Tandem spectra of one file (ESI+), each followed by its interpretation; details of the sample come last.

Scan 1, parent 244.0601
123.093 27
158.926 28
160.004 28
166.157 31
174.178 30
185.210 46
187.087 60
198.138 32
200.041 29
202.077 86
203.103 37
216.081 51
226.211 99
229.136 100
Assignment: Best ion formula, uncertain: C13H10NO4+. This ion alone may not settle the call. Much of the strong signal is not assigned to this ion. Observed at 5199 s. CE 35.

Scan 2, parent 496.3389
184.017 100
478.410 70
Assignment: Best ion formula, uncertain: C24H51NO7P+. This scan alone may not settle the call. (p = 0.86). Observed at 5200 s. CE 35.
Peaks: 184.017 = C7H7NO3P+

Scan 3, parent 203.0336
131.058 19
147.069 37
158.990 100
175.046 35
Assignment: Composition C11H7O4+; not identified further. This scan alone may not settle the call. Much of the strong signal is not assigned to this ion. Observed at 5201 s. CE 35.

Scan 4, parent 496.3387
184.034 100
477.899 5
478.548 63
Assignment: Best ion formula, uncertain: C24H51NO7P+. This scan alone may not settle the call. Much of the strong signal is not assigned to this ion. Observed at 5202 s. CE 35.

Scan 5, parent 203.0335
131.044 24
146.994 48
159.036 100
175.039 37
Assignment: Composition C11H7O4+; not identified further. This scan alone may not settle the call. Much of the strong signal is not assigned to this ion. Observed at 5203 s. CE 35.

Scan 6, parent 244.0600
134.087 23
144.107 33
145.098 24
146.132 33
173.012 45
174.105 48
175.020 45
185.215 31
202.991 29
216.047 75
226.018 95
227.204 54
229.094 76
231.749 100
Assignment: Best ion formula, uncertain: C13H10NO4+. This ion alone may not settle the call. Much of the strong signal is not assigned to this ion. Observed at 5203 s. CE 35.

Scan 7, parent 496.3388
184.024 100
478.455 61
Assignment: Best ion formula, uncertain: C24H51NO7P+. This scan alone may not settle the call. Observed at 5203 s. CE 35.

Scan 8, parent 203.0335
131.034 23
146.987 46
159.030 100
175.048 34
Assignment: Composition C11H7O4+; not identified further. This scan alone may not settle the call. Much of the strong signal is not assigned to this ion. Observed at 5204 s. CE 35.

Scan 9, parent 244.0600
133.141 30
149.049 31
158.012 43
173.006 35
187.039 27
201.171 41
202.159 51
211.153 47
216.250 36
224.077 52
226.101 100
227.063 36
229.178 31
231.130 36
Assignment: Best ion formula, uncertain: C13H10NO4+. This ion alone may not settle the call. Much of the strong signal is not assigned to this ion. Observed at 5205 s. CE 35.

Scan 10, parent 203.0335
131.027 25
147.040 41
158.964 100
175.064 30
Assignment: Best ion formula, uncertain: C11H7O4+. This scan alone may not settle the call. Much of the strong signal is not assigned to this ion. Observed at 5206 s. CE 35.

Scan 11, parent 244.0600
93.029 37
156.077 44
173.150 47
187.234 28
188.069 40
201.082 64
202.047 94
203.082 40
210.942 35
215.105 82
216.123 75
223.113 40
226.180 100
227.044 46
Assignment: Best ion formula, uncertain: C13H10NO4+. This ion alone may not settle the call. Much of the strong signal is not assigned to this ion. Observed at 5206 s. CE 35.

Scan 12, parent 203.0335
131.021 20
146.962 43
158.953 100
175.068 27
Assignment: Composition C11H7O4+; not identified further. This scan alone may not settle the call. Much of the strong signal is not assigned to this ion. Observed at 5208 s. CE 35.

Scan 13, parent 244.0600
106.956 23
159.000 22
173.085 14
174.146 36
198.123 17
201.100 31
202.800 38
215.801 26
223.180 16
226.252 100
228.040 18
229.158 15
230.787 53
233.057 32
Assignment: Best ion formula, uncertain: C13H10NO4+. This ion alone may not settle the call. Much of the strong signal is not assigned to this ion. Observed at 5208 s. CE 35.

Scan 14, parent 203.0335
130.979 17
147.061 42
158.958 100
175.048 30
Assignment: Composition C11H7O4+; not identified further. This scan alone may not settle the call. Much of the strong signal is not assigned to this ion. Observed at 5209 s. CE 35.

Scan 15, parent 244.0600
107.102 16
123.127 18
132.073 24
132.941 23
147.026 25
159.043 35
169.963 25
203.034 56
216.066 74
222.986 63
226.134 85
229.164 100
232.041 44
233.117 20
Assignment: Composition C13H10NO4+; not identified further. This ion alone may not settle the call. Much of the strong signal is not assigned to this ion. Observed at 5209 s. CE 35.

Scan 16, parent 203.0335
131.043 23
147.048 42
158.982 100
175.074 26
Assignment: Composition C11H7O4+; not identified further. This scan alone may not settle the call. Much of the strong signal is not assigned to this ion. Observed at 5211 s. CE 35.

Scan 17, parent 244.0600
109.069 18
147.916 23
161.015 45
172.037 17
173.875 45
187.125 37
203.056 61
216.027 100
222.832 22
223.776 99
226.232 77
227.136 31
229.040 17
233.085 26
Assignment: Best ion formula, uncertain: C13H10NO4+. This ion alone may not settle the call. Much of the strong signal is not assigned to this ion. Observed at 5211 s. CE 35.

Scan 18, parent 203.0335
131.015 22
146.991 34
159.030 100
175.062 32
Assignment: Best ion formula, uncertain: C11H7O4+. This scan alone may not settle the call. Much of the strong signal is not assigned to this ion. Observed at 5212 s. CE 35.

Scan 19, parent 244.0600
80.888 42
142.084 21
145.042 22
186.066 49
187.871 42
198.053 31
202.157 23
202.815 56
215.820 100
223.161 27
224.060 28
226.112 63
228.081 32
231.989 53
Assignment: Best ion formula, uncertain: C13H10NO4+. This ion alone may not settle the call. Much of the strong signal is not assigned to this ion. Observed at 5212 s. CE 35.

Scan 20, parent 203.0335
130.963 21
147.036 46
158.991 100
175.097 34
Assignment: Composition C11H7O4+; not identified further. This scan alone may not settle the call. Much of the strong signal is not assigned to this ion. Observed at 5214 s. CE 35.

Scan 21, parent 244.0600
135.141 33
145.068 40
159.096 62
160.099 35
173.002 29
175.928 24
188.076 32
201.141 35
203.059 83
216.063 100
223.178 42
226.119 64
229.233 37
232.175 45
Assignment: Best ion formula, uncertain: C13H10NO4+. This ion alone may not settle the call. Much of the strong signal is not assigned to this ion. Observed at 5214 s. CE 35.

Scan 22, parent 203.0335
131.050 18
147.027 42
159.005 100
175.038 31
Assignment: Composition C11H7O4+; not identified further. This scan alone may not settle the call. Much of the strong signal is not assigned to this ion. Observed at 5215 s. CE 35.

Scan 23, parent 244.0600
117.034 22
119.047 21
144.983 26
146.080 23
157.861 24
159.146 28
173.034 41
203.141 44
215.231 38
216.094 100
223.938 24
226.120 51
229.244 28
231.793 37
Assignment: Best ion formula, uncertain: C13H10NO4+. This ion alone may not settle the call. Much of the strong signal is not assigned to this ion. Observed at 5216 s. CE 35.

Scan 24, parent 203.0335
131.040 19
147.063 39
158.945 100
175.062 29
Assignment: Composition C11H7O4+; not identified further. This scan alone may not settle the call. Much of the strong signal is not assigned to this ion. Observed at 5217 s. CE 35.

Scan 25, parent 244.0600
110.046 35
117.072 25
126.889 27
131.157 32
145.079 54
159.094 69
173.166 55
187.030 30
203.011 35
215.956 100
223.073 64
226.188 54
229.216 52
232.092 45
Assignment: Best ion formula, uncertain: C13H10NO4+. This ion alone may not settle the call. Much of the strong signal is not assigned to this ion. Observed at 5217 s. CE 35.

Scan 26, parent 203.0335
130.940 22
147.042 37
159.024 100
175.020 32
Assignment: Composition C11H7O4+; not identified further. This scan alone may not settle the call. Much of the strong signal is not assigned to this ion. Observed at 5218 s. CE 35.

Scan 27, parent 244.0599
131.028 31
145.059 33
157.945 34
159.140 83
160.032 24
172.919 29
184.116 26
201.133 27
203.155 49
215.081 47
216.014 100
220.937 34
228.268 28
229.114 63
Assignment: Best ion formula, uncertain: C13H10NO4+. This ion alone may not settle the call. Much of the strong signal is not assigned to this ion. Observed at 5218 s. CE 35.

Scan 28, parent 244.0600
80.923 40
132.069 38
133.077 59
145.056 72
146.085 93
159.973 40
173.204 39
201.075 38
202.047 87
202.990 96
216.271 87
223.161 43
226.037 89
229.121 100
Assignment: Best ion formula, uncertain: C13H10NO4+. This ion alone may not settle the call. Much of the strong signal is not assigned to this ion. Observed at 5220 s. CE 35.

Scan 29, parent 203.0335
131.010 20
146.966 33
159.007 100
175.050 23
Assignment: Best ion formula, uncertain: C11H7O4+. This scan alone may not settle the call. (p = 0.81). Observed at 5222 s. CE 35.
Structure candidates for C11H6O4 [M+H]+, most likely first: Bergaptol, O=c1ccc2c(O)c3ccoc3cc2o1 0.32; not listed 0.68

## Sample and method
Listed for the study as a whole: Petroselinum crispum, blank sample
Mass spectrometer: LTQ-FT (Thermo Fisher Scientific)
Sample: tissue: shoot; cultivar: Paramount; organism: Petroselinum crispum; treatment: cultivation shelf grown, 34S labeled
Project: LC-MS analysis of parsley
Repository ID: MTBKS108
